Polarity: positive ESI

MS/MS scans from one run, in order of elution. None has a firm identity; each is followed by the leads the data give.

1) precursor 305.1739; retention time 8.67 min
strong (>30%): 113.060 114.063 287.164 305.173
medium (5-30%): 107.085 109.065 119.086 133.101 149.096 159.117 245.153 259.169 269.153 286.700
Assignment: Small ions: 159.117 C12H15+, 149.096 C10H13O+, 119.086 C9H11+, 113.060 C6H9O2+, 109.065 C7H9O+, 107.085 C8H11+.

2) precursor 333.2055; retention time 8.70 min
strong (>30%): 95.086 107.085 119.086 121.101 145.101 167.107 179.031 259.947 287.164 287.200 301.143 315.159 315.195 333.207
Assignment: Small ions: 167.107 C10H15O2+, 121.101 C9H13+, 119.086 C9H11+, 107.085 C8H11+, 95.086 C7H11+.

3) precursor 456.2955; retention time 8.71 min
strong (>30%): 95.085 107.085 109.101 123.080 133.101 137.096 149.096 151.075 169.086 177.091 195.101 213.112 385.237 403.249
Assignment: Small ions: 169.086 C9H13O3+, 151.075 C9H11O2+, 149.096 C10H13O+, 137.096 C9H13O+, 123.080 C8H11O+, 109.101 C8H13+, 107.085 C8H11+, 95.085 C7H11+.

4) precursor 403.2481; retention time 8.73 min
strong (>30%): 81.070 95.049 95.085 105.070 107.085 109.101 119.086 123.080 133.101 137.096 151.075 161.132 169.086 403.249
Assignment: Small ions: 169.086 C9H13O3+, 161.132 C12H17+, 151.075 C9H11O2+, 137.096 C9H13O+, 123.080 C8H11O+, 119.086 C9H11+, 109.101 C8H13+, 107.085 C8H11+, 105.070 C8H9+, 95.085 C7H11+, 95.049 C6H7O+, 81.070 C6H9+.

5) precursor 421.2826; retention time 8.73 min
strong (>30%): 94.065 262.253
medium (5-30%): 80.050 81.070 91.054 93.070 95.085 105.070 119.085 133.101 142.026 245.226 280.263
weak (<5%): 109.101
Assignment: Small ions: 119.085 C9H11+, 105.070 C8H9+, 95.085 C7H11+, 94.065 C6H8N+, 93.070 C7H9+, 91.054 C7H7+, 81.070 C6H9+, 80.050 C5H6N+.

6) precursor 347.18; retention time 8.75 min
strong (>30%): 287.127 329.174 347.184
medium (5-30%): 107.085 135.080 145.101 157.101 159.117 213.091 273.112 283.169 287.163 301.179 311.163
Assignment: Probably not a sample metabolite as such: calcium adduct ion, CaC15H33NO3S+.

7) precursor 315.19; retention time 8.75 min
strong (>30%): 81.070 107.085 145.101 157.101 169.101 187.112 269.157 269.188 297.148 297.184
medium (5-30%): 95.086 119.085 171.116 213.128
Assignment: Small ions: 171.116 C13H15+, 169.101 C13H13+, 157.101 C12H13+, 119.085 C9H11+, 107.085 C8H11+, 95.086 C7H11+, 81.070 C6H9+.

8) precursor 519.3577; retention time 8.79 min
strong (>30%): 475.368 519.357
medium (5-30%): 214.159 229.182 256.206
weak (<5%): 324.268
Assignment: No confident match or formula.
